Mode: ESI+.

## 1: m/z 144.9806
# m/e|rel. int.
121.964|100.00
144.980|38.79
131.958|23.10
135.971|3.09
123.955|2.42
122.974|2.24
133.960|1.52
Tentative composition C2H7ClO3P+. A better scan would help confirm this. Much of the strong signal is not assigned to this ion. RT 662 s.

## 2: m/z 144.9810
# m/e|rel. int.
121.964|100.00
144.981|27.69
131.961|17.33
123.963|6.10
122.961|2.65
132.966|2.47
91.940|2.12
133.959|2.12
Likely inorganic or metal-containing ion. Confidence 0.80. RT 663 s.

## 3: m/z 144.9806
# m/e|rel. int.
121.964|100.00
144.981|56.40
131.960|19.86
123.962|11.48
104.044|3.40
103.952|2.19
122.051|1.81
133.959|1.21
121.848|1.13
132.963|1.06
Likely inorganic or metal-containing ion. Confidence 0.80. RT 663 s.

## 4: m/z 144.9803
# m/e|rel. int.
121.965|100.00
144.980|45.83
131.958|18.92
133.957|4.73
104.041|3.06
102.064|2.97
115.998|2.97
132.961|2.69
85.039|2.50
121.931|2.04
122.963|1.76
Tentative composition C2H7ClO3P+. A better scan would help confirm this. Much of the strong signal is not assigned to this ion. RT 664 s.

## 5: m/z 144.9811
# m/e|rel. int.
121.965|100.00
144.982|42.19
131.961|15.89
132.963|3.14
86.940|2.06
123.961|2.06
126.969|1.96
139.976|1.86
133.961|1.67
Likely inorganic or metal-containing ion. Confidence 0.80. RT 664 s.

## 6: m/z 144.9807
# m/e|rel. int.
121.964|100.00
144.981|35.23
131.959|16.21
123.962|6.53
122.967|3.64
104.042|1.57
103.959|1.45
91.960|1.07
Likely inorganic or metal-containing ion. Confidence 0.80. RT 665 s.

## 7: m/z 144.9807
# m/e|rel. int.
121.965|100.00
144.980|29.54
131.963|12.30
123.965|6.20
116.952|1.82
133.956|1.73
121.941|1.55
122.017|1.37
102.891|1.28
Likely inorganic or metal-containing ion. Confidence 0.80. RT 666 s.

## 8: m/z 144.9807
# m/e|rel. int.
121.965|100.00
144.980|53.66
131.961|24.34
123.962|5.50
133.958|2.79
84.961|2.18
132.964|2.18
Tentative composition C2H7ClO3P+. A better scan would help confirm this. Much of the strong signal is not assigned to this ion. RT 666 s.

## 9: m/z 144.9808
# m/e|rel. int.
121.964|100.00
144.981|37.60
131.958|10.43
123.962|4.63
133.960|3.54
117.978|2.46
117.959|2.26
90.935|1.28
Tentative composition C2H7ClO3P+. A better scan would help confirm this. Much of the strong signal is not assigned to this ion. RT 667 s.

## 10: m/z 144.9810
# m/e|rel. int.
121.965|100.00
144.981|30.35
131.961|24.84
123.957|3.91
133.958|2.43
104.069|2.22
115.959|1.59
Likely inorganic or metal-containing ion. Confidence 0.80. RT 668 s.

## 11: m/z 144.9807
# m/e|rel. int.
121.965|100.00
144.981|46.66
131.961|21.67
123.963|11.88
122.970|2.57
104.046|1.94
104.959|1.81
Likely inorganic or metal-containing ion. Confidence 0.80. RT 668 s.

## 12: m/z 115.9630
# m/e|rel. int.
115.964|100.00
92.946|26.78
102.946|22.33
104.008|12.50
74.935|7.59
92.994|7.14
Likely inorganic or metal-containing ion. A better scan would help confirm this. Confidence 0.69. RT 669 s.

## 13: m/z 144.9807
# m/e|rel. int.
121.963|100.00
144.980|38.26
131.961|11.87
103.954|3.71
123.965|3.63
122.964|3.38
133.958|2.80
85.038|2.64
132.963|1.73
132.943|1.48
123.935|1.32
Likely inorganic or metal-containing ion. Confidence 0.80. RT 669 s.

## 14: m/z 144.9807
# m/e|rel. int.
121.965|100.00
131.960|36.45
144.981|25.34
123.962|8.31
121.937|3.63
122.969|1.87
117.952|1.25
Tentative composition C2H7ClO3P+. A better scan would help confirm this. Much of the strong signal is not assigned to this ion. RT 670 s.

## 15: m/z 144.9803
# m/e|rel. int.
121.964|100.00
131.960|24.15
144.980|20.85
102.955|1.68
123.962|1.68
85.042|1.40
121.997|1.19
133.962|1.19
Tentative composition C2H7ClO3P+. A better scan would help confirm this. Much of the strong signal is not assigned to this ion. RT 671 s.

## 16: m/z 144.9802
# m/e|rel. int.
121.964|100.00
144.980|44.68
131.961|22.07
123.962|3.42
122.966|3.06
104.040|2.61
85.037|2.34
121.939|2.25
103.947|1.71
Tentative composition C2H7ClO3P+. A better scan would help confirm this. Much of the strong signal is not assigned to this ion. RT 671 s.

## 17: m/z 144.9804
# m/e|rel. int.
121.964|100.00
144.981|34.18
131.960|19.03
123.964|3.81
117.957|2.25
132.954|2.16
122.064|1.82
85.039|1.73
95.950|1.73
Likely inorganic or metal-containing ion. Confidence 0.80. RT 672 s.

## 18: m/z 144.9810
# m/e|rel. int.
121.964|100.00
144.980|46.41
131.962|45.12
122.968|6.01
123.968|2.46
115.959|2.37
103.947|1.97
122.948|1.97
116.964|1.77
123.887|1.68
Likely inorganic or metal-containing ion. Confidence 0.80. RT 673 s.

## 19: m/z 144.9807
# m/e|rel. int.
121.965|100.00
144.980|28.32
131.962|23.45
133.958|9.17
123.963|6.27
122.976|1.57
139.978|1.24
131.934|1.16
Likely inorganic or metal-containing ion. A better scan would help confirm this. Confidence 0.75. RT 674 s.

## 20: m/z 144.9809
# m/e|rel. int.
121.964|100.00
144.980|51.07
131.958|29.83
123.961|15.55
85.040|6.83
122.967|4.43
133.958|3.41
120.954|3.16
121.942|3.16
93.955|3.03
Likely inorganic or metal-containing ion. Confidence 0.80. RT 675 s.

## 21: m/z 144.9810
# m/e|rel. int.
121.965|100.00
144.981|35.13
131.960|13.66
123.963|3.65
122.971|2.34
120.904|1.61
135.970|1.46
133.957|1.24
Likely inorganic or metal-containing ion. Confidence 0.80. RT 675 s.

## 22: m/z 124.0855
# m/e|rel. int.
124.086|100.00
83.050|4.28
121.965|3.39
Likely inorganic or metal-containing ion. A better scan would help confirm this. Confidence 0.66. RT 676 s.

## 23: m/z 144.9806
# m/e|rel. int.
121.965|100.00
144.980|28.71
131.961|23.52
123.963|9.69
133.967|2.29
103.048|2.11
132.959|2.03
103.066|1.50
Likely inorganic or metal-containing ion. A better scan would help confirm this. Confidence 0.76. RT 676 s.

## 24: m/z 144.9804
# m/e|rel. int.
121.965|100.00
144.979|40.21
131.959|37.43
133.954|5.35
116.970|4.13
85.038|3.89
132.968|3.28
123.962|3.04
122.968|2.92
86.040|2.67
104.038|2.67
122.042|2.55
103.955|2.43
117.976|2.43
Likely inorganic or metal-containing ion. Confidence 0.80. RT 677 s.

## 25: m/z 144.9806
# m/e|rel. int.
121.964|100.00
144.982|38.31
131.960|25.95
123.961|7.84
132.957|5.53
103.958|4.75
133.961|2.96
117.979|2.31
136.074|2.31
Likely inorganic or metal-containing ion. Confidence 0.80. RT 678 s.

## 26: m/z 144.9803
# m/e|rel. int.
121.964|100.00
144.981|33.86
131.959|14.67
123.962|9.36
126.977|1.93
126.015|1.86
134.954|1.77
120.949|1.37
Likely inorganic or metal-containing ion. A better scan would help confirm this. Confidence 0.51. RT 679 s.

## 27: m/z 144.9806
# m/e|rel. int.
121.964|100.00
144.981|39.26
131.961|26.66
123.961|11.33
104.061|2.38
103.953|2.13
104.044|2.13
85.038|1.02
Likely inorganic or metal-containing ion. Confidence 0.80. RT 679 s.

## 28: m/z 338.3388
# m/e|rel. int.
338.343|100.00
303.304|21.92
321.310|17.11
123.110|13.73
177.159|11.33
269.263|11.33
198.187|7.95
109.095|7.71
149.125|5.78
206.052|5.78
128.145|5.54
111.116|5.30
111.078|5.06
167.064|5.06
The ion is C22H44NO+. A better scan would help confirm this. RT 682 s.

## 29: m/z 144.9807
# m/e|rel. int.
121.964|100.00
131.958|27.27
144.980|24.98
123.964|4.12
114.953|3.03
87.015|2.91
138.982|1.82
Likely inorganic or metal-containing ion. A better scan would help confirm this. Confidence 0.76. RT 682 s.

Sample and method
Instrument: maXis 4G
Run details: run type: blank
Data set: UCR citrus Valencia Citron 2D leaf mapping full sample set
